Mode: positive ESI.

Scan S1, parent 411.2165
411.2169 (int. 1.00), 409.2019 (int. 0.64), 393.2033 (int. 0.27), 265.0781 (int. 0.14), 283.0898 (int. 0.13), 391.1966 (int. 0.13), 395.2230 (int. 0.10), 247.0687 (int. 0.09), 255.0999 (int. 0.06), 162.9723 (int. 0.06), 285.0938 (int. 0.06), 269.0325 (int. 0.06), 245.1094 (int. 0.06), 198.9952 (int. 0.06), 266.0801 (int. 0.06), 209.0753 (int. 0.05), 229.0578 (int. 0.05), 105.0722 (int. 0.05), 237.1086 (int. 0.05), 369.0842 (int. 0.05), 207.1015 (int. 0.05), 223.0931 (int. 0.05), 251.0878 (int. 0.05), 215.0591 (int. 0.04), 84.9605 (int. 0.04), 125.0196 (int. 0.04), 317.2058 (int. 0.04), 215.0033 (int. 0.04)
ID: Unassigned. Retention 230 s.

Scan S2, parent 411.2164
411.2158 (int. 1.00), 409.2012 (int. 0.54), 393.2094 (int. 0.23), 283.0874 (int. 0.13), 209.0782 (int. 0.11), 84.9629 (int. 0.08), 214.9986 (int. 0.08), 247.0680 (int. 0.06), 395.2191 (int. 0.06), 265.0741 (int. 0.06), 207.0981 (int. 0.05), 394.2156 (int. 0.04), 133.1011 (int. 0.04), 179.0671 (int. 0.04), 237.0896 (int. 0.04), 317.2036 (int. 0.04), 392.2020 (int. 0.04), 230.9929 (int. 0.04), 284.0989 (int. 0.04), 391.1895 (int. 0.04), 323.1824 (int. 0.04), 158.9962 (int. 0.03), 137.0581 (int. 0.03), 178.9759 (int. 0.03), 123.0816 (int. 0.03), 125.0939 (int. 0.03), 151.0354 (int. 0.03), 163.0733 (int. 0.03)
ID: Fragments with one fitting formula: 133.1011 C10H13+, 123.0816 C8H11O+. Retention 226 s.

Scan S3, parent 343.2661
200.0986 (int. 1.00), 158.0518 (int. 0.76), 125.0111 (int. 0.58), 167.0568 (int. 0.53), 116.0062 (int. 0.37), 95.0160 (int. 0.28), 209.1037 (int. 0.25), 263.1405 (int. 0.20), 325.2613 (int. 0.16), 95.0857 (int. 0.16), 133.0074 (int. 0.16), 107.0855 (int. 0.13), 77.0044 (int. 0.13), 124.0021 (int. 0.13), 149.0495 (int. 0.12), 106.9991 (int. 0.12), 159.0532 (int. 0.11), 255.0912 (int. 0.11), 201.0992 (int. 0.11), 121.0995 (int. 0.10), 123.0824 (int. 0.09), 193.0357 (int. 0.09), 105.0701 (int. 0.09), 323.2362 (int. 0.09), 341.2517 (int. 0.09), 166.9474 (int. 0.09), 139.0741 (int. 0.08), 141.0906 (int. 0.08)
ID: Fragments with one fitting formula: 107.0855 C8H11+, 105.0701 C8H9+, 95.0857 C7H11+. Retention 244 s.

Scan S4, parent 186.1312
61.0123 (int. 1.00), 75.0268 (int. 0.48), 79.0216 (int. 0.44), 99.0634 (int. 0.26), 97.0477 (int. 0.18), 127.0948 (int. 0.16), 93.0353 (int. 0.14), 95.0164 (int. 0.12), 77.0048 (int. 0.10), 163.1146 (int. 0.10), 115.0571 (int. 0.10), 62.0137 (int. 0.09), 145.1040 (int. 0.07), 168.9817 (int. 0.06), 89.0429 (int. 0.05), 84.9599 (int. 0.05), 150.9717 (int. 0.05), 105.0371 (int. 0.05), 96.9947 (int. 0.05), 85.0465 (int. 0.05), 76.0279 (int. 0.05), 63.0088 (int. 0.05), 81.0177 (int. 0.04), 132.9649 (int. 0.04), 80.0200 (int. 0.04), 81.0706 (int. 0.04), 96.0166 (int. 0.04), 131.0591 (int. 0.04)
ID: Best ion formula, uncertain: C10H20NS+. Some main peaks are unassigned, so the spectrum may be mixed. Retention 253 s.

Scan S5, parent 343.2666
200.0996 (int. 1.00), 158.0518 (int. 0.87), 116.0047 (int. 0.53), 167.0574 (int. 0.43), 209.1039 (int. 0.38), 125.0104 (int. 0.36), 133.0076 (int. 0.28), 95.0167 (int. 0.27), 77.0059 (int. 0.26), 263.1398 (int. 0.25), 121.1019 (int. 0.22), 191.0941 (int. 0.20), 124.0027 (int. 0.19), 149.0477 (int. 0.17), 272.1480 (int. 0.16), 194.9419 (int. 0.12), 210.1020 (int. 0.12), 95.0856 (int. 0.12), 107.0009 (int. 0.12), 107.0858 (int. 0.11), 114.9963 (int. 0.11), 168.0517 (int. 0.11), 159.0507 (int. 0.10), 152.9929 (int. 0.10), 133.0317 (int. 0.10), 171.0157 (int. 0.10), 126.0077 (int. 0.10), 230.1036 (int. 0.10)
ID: Fragments with one fitting formula: 121.1019 C9H13+, 107.0858 C8H11+, 95.0856 C7H11+. Retention 242 s.

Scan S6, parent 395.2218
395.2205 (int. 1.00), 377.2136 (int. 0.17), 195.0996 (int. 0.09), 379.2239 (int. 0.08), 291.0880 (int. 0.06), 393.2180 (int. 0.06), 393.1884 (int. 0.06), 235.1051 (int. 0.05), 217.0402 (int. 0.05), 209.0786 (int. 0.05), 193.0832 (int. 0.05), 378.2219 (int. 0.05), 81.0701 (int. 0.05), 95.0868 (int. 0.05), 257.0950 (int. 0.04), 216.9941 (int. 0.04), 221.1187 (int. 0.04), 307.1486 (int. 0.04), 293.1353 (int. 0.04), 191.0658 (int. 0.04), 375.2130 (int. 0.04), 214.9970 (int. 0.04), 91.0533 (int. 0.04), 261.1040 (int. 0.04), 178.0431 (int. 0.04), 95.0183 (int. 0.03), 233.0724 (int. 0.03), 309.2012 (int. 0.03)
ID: Best ion formula, uncertain: C25H31O4+. Retention 238 s.

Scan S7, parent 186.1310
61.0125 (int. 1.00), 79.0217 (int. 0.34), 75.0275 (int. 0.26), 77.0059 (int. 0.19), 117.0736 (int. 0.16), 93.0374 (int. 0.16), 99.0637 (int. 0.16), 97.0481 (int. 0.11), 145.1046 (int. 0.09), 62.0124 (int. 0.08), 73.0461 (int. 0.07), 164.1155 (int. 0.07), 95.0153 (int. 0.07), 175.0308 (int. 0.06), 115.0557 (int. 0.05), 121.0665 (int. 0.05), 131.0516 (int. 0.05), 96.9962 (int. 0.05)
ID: Best ion formula, uncertain: C10H20NS+. Some main peaks are unassigned, so the spectrum may be mixed. Retention 219 s.

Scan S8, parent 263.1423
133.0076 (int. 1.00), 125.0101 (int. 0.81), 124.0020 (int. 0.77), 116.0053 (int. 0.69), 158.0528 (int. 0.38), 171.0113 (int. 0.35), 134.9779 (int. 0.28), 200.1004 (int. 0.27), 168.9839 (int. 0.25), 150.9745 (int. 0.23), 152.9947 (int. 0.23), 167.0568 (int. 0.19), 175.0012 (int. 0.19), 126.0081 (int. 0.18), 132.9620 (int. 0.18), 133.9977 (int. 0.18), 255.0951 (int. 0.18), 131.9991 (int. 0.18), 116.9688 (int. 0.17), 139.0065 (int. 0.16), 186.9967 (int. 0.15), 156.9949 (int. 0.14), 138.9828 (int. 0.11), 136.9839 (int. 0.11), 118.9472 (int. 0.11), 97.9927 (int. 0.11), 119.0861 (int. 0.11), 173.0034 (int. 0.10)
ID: Fragments with one fitting formula: 119.0861 C9H11+. Retention 257 s.

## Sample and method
MS platform: maXis
Study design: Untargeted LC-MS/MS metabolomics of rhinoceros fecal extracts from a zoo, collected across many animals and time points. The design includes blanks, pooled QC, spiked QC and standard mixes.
Run type: blank
Method: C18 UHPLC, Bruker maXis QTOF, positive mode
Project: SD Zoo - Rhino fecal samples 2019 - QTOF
